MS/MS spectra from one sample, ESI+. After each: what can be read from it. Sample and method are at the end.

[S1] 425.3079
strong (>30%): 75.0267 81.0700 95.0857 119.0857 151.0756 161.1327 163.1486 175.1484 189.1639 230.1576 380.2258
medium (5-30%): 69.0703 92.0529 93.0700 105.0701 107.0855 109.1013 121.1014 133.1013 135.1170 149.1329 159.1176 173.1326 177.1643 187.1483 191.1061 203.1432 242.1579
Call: C28H41O3+; most likely C28H40O3 as [M+H]+. No structure assigned. Retention time: 282 s.
Peaks: 69.0703 = C5H9+; 81.0700 = C6H9+; 93.0700 = C7H9+; 95.0857 = C7H11+; 105.0701 = C8H9+; 107.0855 = C8H11+; 109.1013 = C8H13+; 119.0857 = C9H11+; 121.1014 = C9H13+; 133.1013 = C10H13+; 135.1170 = C10H15+; 149.1329 = C11H17+; 151.0756 = C9H11O2+; 159.1176 = C12H15+; 161.1327 = C12H17+; 163.1486 = C12H19+; 173.1326 = C13H17+; 175.1484 = C13H19+; 177.1643 = C13H21+; 187.1483 = C14H19+; 189.1639 = C14H21+; 191.1061 = C12H15O2+; 203.1432 = C14H19O+

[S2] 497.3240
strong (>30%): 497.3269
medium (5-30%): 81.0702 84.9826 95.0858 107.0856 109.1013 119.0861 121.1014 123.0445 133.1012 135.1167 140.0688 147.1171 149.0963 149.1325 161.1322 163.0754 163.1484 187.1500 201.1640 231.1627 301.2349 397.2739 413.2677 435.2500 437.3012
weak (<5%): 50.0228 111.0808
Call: C29H46NaO5+; most likely C29H46O5 as [M+Na]+. No structure assigned. A better scan would help confirm this. Retention time: 282 s.
Peaks: 81.0702 = C6H9+; 95.0858 = C7H11+; 107.0856 = C8H11+; 109.1013 = C8H13+; 111.0808 = C7H11O+; 119.0861 = C9H11+; 121.1014 = C9H13+; 123.0445 = C7H7O2+; 133.1012 = C10H13+; 135.1167 = C10H15+; 147.1171 = C11H15+; 149.0963 = C10H13O+; 149.1325 = C11H17+; 161.1322 = C12H17+; 163.0754 = C10H11O2+; 163.1484 = C12H19+; 201.1640 = C15H21+; 437.3012 = C27H42NaO3+; 497.3269 = C29H46NaO5+ (precursor)

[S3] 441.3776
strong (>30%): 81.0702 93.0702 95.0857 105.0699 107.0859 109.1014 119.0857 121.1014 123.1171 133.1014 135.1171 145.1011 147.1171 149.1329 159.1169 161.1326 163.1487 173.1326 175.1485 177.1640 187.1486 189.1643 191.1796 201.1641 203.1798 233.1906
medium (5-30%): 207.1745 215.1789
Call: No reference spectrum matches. Formula candidates: C24H49N4O3+ (100% of fragment height). The first would be C24H48N4O3 as [M+H]+. If C24H49N4O3+: assigned ions: 233.1906 C16H25O+, 215.1789 C16H23+, 207.1745 C14H23O+, 203.1798 C15H23+, 201.1641 C15H21+, 191.1796 C14H23+, 189.1643 C14H21+, 187.1486 C14H19+, 177.1640 C13H21+, 175.1485 C13H19+, 173.1326 C13H17+, 163.1487 C12H19+, 161.1326 C12H17+, 159.1169 C12H15+, 149.1329 C11H17+, 147.1171 C11H15+, 145.1011 C11H13+, 135.1171 C10H15+, 133.1014 C10H13+, 123.1171 C9H15+, 121.1014 C9H13+, 119.0857 C9H11+, 109.1014 C8H13+, 107.0859 C8H11+, 105.0699 C8H9+, 95.0857 C7H11+, 93.0702 C7H9+, 81.0702 C6H9+. Retention time: 283 s.

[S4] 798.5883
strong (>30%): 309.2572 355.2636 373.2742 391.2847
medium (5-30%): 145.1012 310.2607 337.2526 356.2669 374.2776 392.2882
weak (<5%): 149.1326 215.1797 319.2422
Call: [2M+NH4]+ of C24H38O4; probably 12-Ketolithocholic acid, CC(CCC(=O)O)C1CCC2C3CCC4CC(O)CCC4(C)C3CC(=O)C12C or a near isomer. Class: Steroids and steroid derivatives. This ion alone may not settle the call. Retention time: 285 s.
Peaks: 145.1012 = C11H13+; 149.1326 = C11H17+; 215.1797 = C16H23+; 309.2572 = C23H33+; 319.2422 = C24H31+; 337.2526 = C24H33O+; 355.2636 = C24H35O2+; 373.2742 = C24H37O3+; 391.2847 = C24H39O4+

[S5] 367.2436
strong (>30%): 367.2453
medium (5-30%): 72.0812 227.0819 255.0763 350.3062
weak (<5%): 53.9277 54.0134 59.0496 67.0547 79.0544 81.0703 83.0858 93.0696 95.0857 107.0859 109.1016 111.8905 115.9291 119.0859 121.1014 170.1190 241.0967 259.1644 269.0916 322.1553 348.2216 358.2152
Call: Ion formula probably C19H36NaO5+. A better scan would help confirm this. Retention time: 287 s.

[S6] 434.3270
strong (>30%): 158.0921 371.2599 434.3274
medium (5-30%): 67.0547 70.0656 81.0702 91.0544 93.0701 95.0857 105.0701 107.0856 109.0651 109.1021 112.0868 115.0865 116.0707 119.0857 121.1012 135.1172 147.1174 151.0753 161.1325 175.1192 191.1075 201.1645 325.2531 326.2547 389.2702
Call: The ion is C26H44NO4+. A better scan would help confirm this. Retention time: 289 s.
Peaks: 67.0547 = C5H7+; 81.0702 = C6H9+; 91.0544 = C7H7+; 93.0701 = C7H9+; 95.0857 = C7H11+; 105.0701 = C8H9+; 107.0856 = C8H11+; 109.0651 = C7H9O+; 109.1021 = C8H13+; 119.0857 = C9H11+; 121.1012 = C9H13+; 135.1172 = C10H15+; 147.1174 = C11H15+; 151.0753 = C9H11O2+; 161.1325 = C12H17+; 191.1075 = C12H15O2+; 201.1645 = C15H21+; 325.2531 = C23H33O+; 371.2599 = C24H35O3+; 389.2702 = C24H37O4+; 434.3274 = C26H44NO4+ (precursor)

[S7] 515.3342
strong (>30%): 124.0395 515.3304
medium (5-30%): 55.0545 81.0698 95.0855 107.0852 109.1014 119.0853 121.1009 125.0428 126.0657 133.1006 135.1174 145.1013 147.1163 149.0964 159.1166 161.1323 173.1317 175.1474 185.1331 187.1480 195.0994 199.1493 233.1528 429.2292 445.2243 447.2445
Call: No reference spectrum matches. Formula candidates: C27H43N6O4+ (88% of fragment height). Low-mass fragments fit 161.1323 C12H17+, 159.1166 C12H15+, 147.1163 C11H15+, 145.1013 C11H13+, 135.1174 C10H15+, 133.1006 C10H13+, 126.0657 C5H8N3O+, 121.1009 C9H13+, 119.0853 C9H11+, 109.1014 C8H13+, 107.0852 C8H11+, 95.0855 C7H11+, 81.0698 C6H9+, 55.0545 C4H7+. Retention time: 290 s.

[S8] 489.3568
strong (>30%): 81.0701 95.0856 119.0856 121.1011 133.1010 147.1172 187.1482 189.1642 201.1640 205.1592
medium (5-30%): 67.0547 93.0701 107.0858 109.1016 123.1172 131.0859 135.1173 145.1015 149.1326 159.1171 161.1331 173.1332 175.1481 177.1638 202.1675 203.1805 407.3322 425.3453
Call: C30H49O5+; most likely C30H48O5 as [M+H]+. No structure assigned. Class: Prenol lipids. Retention time: 291 s.
Peaks: 67.0547 = C5H7+; 81.0701 = C6H9+; 93.0701 = C7H9+; 95.0856 = C7H11+; 107.0858 = C8H11+; 109.1016 = C8H13+; 119.0856 = C9H11+; 121.1011 = C9H13+; 123.1172 = C9H15+; 131.0859 = C10H11+; 133.1010 = C10H13+; 135.1173 = C10H15+; 145.1015 = C11H13+; 147.1172 = C11H15+; 149.1326 = C11H17+; 159.1171 = C12H15+; 161.1331 = C12H17+; 173.1332 = C13H17+; 175.1481 = C13H19+; 177.1638 = C13H21+; 187.1482 = C14H19+; 189.1642 = C14H21+; 201.1640 = C15H21+; 203.1805 = C15H23+; 205.1592 = C14H21O+; 407.3322 = C29H43O+
Structure candidates for C30H48O5 [M+H]+, most likely first: euscaphic acid, CC1CCC2(C(=O)O)CCC3(C)C(=CCC4C5(C)CC(O)C(O)C(C)(C)C5CCC43C)C2C1(C)O: 0.11; Asiatic Acid, CC1CCC2(C(=O)O)CCC3(C)C(=CCC4C5(C)CC(O)C(O)C(C)(CO)C5CCC43C)C2C1C: 0.09; CC1CC(C(=O)O)C2CCC3(C)C(=CCC4C5(C)CC(O)C(O)C(C)(CO)C5CCC43C)C2C1C: 0.05; CC1CCC2(C(=O)O)CCC3(C)C(=CCC4C5(C)CCC(O)(O)C(C)(CO)C5CCC43C)C2C1C: 0.03; arjunic acid, CC1(C)CCC2(C(=O)O)CCC3(C)C(=CCC4C5(C)CC(O)C(O)C(C)(C)C5CCC43C)C2C1O: 0.03; something else: 0.69

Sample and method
Organism: Mus musculus
Mass spectrometer: Q Exactive
Study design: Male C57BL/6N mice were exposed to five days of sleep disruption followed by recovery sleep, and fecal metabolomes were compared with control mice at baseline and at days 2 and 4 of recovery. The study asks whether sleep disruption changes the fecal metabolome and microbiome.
Strain: C57BL/6N
Material: feces
Method: C18 UHPLC, Q Exactive, positive mode
Study: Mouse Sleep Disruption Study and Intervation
